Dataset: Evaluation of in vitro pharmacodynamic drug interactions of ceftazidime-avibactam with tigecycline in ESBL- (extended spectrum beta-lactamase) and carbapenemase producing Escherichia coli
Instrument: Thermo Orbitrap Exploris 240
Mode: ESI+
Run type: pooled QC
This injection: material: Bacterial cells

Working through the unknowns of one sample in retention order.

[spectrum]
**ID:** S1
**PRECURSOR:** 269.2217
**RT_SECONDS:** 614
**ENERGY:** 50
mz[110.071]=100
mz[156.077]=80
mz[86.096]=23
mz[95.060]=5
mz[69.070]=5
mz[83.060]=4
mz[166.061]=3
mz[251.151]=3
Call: Low-mass fragments fit 95.060 C5H7N2+, 86.096 C5H12N+, 69.070 C5H9+. Commonly read as 86.096 (leucine or isoleucine immonium), though other structures fit. The spectrum may be mixed.

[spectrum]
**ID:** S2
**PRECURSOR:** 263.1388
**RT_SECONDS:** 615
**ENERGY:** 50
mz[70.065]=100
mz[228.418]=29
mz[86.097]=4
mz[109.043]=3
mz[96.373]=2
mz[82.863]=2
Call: Best ion formula, uncertain: C14H19N2O3+. May be an in-source fragment.
Annotated peaks: 86.097 C5H12N+ | 70.065 C4H8N+

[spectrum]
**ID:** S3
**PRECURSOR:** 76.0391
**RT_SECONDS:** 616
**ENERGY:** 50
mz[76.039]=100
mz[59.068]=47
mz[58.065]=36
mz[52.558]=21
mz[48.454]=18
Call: Best ion formula, uncertain: C2H6NO2+.

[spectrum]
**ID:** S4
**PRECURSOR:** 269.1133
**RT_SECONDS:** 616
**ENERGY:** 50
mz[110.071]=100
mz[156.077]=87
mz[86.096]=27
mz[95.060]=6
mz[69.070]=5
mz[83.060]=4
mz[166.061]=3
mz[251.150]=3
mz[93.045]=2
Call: Low-mass fragments fit 110.071 C5H8N3+, 95.060 C5H7N2+, 86.096 C5H12N+. Commonly read as 110.071 (histidine immonium), 86.096 (leucine or isoleucine immonium), though other structures fit. The spectrum may be mixed.

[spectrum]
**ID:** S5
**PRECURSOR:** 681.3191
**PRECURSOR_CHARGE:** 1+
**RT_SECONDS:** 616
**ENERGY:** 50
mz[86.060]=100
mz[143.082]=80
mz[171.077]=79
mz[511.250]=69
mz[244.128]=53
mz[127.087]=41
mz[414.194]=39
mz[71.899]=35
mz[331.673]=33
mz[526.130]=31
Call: C29H45N8O11+; most likely C29H44N8O11 as [M+H]+. No structure assigned.
Structure candidates for C29H44N8O11 [M+H]+, most likely first: 0.15 CC(NC(=O)CNC(=O)C1CCCN1C(=O)CNC(=O)C1CC(O)CN1C(=O)C1CCCN1C(=O)CNC(=O)C1CC(O)CN1)C(=O)O (in silico) | 0.85 none of these
Annotated peaks: 511.250 C22H35N6O8+ | 414.194 C12H28N7O9+ | 244.128 C10H18N3O4+ | 171.077 C7H11N2O3+ | 143.082 C6H11N2O2+ | 127.087 C6H11N2O+ | 86.060 C4H8NO+

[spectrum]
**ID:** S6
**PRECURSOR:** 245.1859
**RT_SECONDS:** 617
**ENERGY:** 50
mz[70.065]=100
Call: C12H25N2O3+; most likely C12H24N2O3 as [M+H]+. No structure assigned. Class: Carboxylic acids and derivatives. A better scan would help confirm this. The spectrum may be mixed.
Annotated peaks: 70.065 C4H8N+

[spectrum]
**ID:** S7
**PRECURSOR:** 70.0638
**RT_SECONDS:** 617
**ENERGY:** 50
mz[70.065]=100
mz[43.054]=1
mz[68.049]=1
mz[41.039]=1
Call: Best ion formula, uncertain: C4H8N+.
Annotated peaks: 70.065 C4H8N+ precursor | 43.054 C3H7+ (loss of HCN) | 41.039 C3H5+ (loss of CH3N)

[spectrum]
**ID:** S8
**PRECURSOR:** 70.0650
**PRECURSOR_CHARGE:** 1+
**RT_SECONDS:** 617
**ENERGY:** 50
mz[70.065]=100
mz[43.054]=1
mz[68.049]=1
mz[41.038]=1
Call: The ion is C4H8N+. May be an in-source fragment.
Annotated peaks: 70.065 C4H8N+ precursor | 43.054 C3H7+ (loss of HCN) | 41.038 C3H5+ (loss of CH3N)

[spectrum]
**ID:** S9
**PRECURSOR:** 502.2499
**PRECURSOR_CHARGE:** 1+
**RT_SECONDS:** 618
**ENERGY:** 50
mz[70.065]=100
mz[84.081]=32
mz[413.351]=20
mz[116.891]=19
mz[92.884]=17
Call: C21H36N5O9+; most likely C21H35N5O9 as [M+H]+. No structure assigned. Class: Polypeptides. A better scan would help confirm this.
Annotated peaks: 84.081 C5H10N+ | 70.065 C4H8N+

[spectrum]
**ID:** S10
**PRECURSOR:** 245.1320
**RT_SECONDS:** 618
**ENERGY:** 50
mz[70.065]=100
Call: The ion is C10H18N3O4+. The selected precursor is its M+1 isotope peak. The spectrum may be mixed.

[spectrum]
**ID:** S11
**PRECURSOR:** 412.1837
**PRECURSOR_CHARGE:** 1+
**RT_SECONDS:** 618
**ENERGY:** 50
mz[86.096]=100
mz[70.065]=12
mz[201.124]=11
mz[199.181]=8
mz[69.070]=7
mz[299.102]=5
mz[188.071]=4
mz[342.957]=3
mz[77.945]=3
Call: Best ion formula, uncertain: C15H31N3O8P+.
Annotated peaks: 201.124 C9H17N2O3+ | 199.181 C11H23N2O+ | 188.071 C11H10NO2+ | 86.096 C5H12N+ | 70.065 C4H8N+ | 69.070 C5H9+

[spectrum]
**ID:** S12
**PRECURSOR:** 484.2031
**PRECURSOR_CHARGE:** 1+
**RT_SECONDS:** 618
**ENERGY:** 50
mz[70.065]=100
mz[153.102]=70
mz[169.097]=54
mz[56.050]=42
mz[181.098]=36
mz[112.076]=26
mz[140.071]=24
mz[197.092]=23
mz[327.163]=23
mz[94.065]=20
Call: Low-mass fragments fit 169.097 C8H13N2O2+, 153.102 C8H13N2O+, 112.076 C6H10NO+, 94.065 C6H8N+, 70.065 C4H8N+, 56.050 C3H6N+. Commonly read as 70.065 (proline immonium), though other structures fit.

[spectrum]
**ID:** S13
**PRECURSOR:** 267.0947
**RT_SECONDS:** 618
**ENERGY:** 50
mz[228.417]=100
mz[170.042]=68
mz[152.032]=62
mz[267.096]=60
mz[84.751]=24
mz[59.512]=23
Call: C10H16N2NaO5+; most likely C10H16N2O5 as [M+Na]+. No structure assigned.

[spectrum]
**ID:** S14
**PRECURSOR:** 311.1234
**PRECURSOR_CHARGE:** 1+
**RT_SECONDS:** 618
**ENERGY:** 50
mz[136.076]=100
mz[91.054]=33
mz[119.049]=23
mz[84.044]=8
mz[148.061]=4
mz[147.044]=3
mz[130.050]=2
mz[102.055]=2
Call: [M+H]+ of C14H18N2O6; probably tyrosylglutamic acid, NC(Cc1ccc(O)cc1)C(=O)NC(CCC(=O)O)C(=O)O or a near isomer. Class: Carboxylic acids and derivatives.
Structure candidates for C14H18N2O6 [M+H]+, most likely first: 0.77 tyrosylglutamic acid, NC(Cc1ccc(O)cc1)C(=O)NC(CCC(=O)O)C(=O)O | 0.23 none of these
Annotated peaks: 148.061 C5H10NO4+ | 136.076 C8H10NO+ | 119.049 C8H7O+ | 91.054 C7H7+ | 84.044 C4H6NO+

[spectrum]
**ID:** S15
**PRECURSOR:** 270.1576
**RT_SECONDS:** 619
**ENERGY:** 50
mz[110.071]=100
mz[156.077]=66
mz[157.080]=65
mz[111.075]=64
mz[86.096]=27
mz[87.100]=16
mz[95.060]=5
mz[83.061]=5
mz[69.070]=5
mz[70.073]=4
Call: Low-mass fragments fit 156.077 C6H10N3O2+, 110.071 C5H8N3+, 95.060 C5H7N2+, 86.096 C5H12N+, 83.061 C4H7N2+. Commonly read as 110.071 (histidine immonium), 86.096 (leucine or isoleucine immonium), though other structures fit. The spectrum may be mixed.
